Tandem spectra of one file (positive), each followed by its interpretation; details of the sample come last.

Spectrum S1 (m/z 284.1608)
55.055:2 57.070:2 69.070:1 70.065:100[C4H8N+] 72.081:1 74.060:6[C3H8NO+] 75.064:2 81.070:1 84.044:2 84.081:3 86.097:2 110.072:2 116.071:36[C5H10NO2+ loss of C8H12N2O2] 120.081:3 136.076:2 141.102:27[C7H13N2O+ loss of C6H9NO3] 152.057:10 169.097:33[C8H13N2O2+ loss of C5H9NO2] 183.085:1 187.108:8[C8H15N2O3+ loss of C5H7NO] 239.150:1 284.161:9[C13H22N3O4+ (precursor)]
Call: Likely Pro-Ala-Pro, CC(NC(=O)C1CCCN1)C(=O)N1CCCC1C(=O)O or a close isomer (C13H21N3O4, [M+H]+). Estimated probability 0.72. tR 0.6 min.
Chance of each structure for C13H21N3O4 [M+H]+: Pro-Ala-Pro, CC(NC(=O)C1CCCN1)C(=O)N1CCCC1C(=O)O (0.72) | Ala-Pro-Pro, CC(N)C(=O)N1CCCC1C(=O)N1CCCC1C(=O)O (0.04) | not listed (0.24)

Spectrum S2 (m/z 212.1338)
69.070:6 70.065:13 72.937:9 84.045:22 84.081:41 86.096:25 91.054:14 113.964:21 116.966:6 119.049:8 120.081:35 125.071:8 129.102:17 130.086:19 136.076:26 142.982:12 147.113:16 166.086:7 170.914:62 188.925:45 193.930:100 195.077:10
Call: Formula: undetermined. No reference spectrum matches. tR 0.6 min.

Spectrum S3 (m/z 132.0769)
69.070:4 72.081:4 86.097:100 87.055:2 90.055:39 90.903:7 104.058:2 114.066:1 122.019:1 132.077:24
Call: Ion formula C4H10N3O2+; adduct and structure open. Some main peaks are unassigned, so the spectrum may be mixed. tR 0.6 min.

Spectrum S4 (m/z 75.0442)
56.965:10 57.034:100[C3H5O+ loss of H2O] 58.029:7 58.037:2 75.044:16[C3H7O2+ (precursor)]
Call: Ion C3H7O2+, likely [M+H]+ of C3H6O2; structure open. Estimated probability 0.98. tR 0.6 min.
Chance of each structure: propionate, CCC(=O)O as [M+H]+ (0.21) | Reuterin, O=CCCO as [M+H]+ (0.13) | Hydroxyacetone, CC(=O)CO as [M+H]+ (0.11) | Glycerol, OCC(O)CO as [M+H-H2O]+ (0.05) | not listed (0.50)

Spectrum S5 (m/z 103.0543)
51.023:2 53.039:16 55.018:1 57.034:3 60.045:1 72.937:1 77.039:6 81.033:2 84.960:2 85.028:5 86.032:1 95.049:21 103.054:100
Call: Ion formula C8H7+; adduct and structure open. tR 0.6 min.

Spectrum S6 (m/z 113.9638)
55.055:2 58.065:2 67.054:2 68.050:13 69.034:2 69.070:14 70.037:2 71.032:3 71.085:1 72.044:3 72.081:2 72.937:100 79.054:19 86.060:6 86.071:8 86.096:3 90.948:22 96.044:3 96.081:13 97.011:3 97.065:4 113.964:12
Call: Reads as iron adduct ion (FeC2H4NO+). Estimated probability 0.97. tR 0.6 min.

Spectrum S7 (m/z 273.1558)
55.055:10[C4H7+] 56.050:13[C3H6N+] 60.056:18 69.070:12[C5H9+] 70.065:82[C4H8N+] 72.081:47[C4H10N+] 83.060:17[C4H7N2+ loss of C7H14N2O4] 84.045:87[C4H6NO+ loss of C7H15N3O3] 84.081:98[C5H10N+ loss of C6H11N3O4] 85.084:11 86.097:100[C5H12N+ loss of C6H9N3O4] 102.055:13[C4H8NO2+ loss of C7H13N3O2] 112.087:9[C5H10N3+ loss of C6H11NO4] 116.071:19[C5H10NO2+ loss of C6H11N3O2] 120.081:18[C8H10N+ loss of C3H11N3O4] 129.102:16[C6H13N2O+ loss of C5H8N2O3] 130.086:13[C6H12NO2+ loss of C5H9N3O2] 153.956:18 158.092:11[C6H12N3O2+ loss of C5H9NO2] 175.119:54[C6H15N4O2+ loss of C5H6O2] 197.129:9[C10H17N2O2+ loss of CH4N2O2] 264.152:25
Call: Ion formula probably C11H21N4O4+. Estimated probability 0.66. tR 0.6 min.

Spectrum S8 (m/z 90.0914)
56.965:29 57.058:2 70.013:3 70.065:7 72.045:1 72.081:100[C4H10N+ loss of H2O] 79.018:5 90.091:53[C4H12NO+ (precursor)]
Call: Tentatively Dimethylethanolamine, CN(C)CCO or a related isomer (C4H11NO, [M+H]+). Estimated probability 0.51. tR 0.6 min.
Chance of each structure for C4H11NO [M+H]+: Dimethylethanolamine, CN(C)CCO (0.49) | not listed (0.51)

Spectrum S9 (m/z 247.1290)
55.055:7[C4H7+ loss of C6H12N2O5] 56.050:3 67.055:2 70.065:7[C4H8N+ loss of C6H11NO5] 72.081:100[C4H10N+ loss of C6H9NO5] 84.044:63[C4H6NO+ loss of C6H13NO4] 84.081:4[C5H10N+ loss of C5H9NO5] 86.097:7[C5H12N+ loss of C5H7NO5] 87.100:2 93.070:2 95.086:2 98.984:3 102.055:3 118.086:59[C5H12NO2+ loss of C5H7NO3] 120.081:5[C8H10N+ loss of C2H9NO5] 130.050:13[C5H8NO3+ loss of C5H11NO2] 144.122:3 156.102:5[C8H14NO2+ loss of C2H5NO3] 184.097:19[C9H14NO3+ loss of CH5NO2] 228.977:3 230.102:13[C10H16NO5+ loss of NH3] 247.129:29[C10H19N2O5+ (precursor)]
Call: Tentatively gamma-glutamylvaline, CC(C)C(NC(=O)CCC(N)C(=O)O)C(=O)O (C10H18N2O5, [M+H]+). Class: Carboxylic acids and derivatives. Estimated probability 0.52. tR 0.7 min.
Chance of each structure for C10H18N2O5 [M+H]+: gamma-glutamylvaline, CC(C)C(NC(=O)CCC(N)C(=O)O)C(=O)O (0.52) | 2-amino-5-[[(1S)-1-carboxybutyl]amino]-5-oxopentanoic acid, CCCC(NC(=O)CCC(N)C(=O)O)C(=O)O (0.04) | not listed (0.44)

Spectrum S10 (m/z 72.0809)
53.039:2 55.018:2 55.055:44[C4H7+ loss of NH3] 56.050:2[C3H6N+ loss of CH4] 57.058:12 70.065:1 72.081:100[C4H10N+ (precursor)]
Call: Ion formula C4H10N+; adduct and structure open. Possibly formed in the source. Estimated probability 1.00. tR 0.7 min.

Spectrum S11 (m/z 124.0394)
68.050:1[C4H6N+ loss of C2O2] 78.034:2[C5H4N+ loss of CH2O2] 80.050:10[C5H6N+ loss of CO2] 81.053:2 96.044:11[C5H6NO+ loss of CO] 97.048:1 112.039:1 124.039:100[C6H6NO2+ (precursor)]
Call: Likely nicotinic acid, O=C(O)c1cccnc1 or a close isomer (C6H5NO2, [M+H]+). Class: Pyridines and derivatives. Estimated probability 0.74. tR 0.7 min.
Chance of each structure for C6H5NO2 [M+H]+: nicotinic acid, O=C(O)c1cccnc1 (0.38) | Isonicotinic acid, O=C(O)c1ccncc1 (0.07) | 1,4-dihydrofuro[3,4-b]pyrrol-6-one, O=C1OCc2cc[nH]c21 (0.03) | not listed (0.52)

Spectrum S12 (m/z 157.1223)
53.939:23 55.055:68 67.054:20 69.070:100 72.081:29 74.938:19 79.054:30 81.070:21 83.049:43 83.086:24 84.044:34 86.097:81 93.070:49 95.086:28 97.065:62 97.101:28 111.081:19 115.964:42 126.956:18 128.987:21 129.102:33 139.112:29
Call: Mass differences fit H2O to 139.112, C2H6O to 111.081, C2H4O2 to 97.101. Fragments with one fitting formula: 139.112 C9H15O+, 129.102 C6H13N2O+, 111.081 C7H11O+, 97.101 C7H13+, 97.065 C6H9O+, 95.086 C7H11+, 86.097 C5H12N+, 84.044 C4H6NO+, 83.086 C6H11+, 83.049 C5H7O+, 81.070 C6H9+, 69.070 C5H9+, 67.054 C5H7+, 55.055 C4H7+. Formula: undetermined. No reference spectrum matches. tR 0.7 min.

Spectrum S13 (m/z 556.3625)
57.070:6[C4H9+] 70.065:1 71.086:10[C5H11+] 81.034:2 84.081:1 103.054:3 110.071:3 120.081:100[C8H10N+] 149.023:69[C8H5O3+] 162.125:1 166.086:39[C9H12NO2+] 167.034:6[C8H7O4+] 192.214:1 282.320:1 288.118:1
Call: Ion formula probably C33H50NO6+. Estimated probability 0.57. tR 0.7 min.

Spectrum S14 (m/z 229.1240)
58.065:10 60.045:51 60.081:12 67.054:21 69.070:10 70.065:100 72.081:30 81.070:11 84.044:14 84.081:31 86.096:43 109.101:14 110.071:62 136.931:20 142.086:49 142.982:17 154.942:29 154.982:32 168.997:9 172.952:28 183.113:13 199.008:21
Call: Fragments with one fitting formula: 110.071 C5H8N3+, 109.101 C8H13+, 81.070 C6H9+, 69.070 C5H9+, 67.054 C5H7+. Formula: undetermined. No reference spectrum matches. tR 0.7 min.

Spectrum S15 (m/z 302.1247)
56.965:4 60.045:6[C2H6NO+] 70.065:46[C4H8N+] 72.081:21[C4H10N+] 84.044:10[C4H6NO+] 84.081:12[C5H10N+] 86.097:19 102.055:3 116.071:4[C5H10NO2+ loss of C9H6N4O] 120.081:50[C8H10N+ loss of C6H6N4O3] 129.102:7 130.086:3 136.932:4 137.046:100[C5H5N4O+ loss of C9H11NO2] 147.113:3 154.942:4 157.097:7 166.086:27[C9H12NO2+ loss of C5H4N4O] 172.953:4 185.093:6[C8H13N2O3+ loss of C6H3N3] 215.139:8 222.044:3
Call: Ion formula probably C14H16N5O3+. Possibly formed in the source. Estimated probability 0.81. tR 0.7 min.

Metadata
MS platform: Q Exactive
Study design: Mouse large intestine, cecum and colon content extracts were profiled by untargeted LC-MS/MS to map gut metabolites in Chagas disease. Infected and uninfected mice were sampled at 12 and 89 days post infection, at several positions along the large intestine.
Sample metadata: run type: pooled QC; method: reverse phase C8, positive ESI, Q Exactive Plus, ddMS2
Project: Mice GIMap Large-Intestine Positive
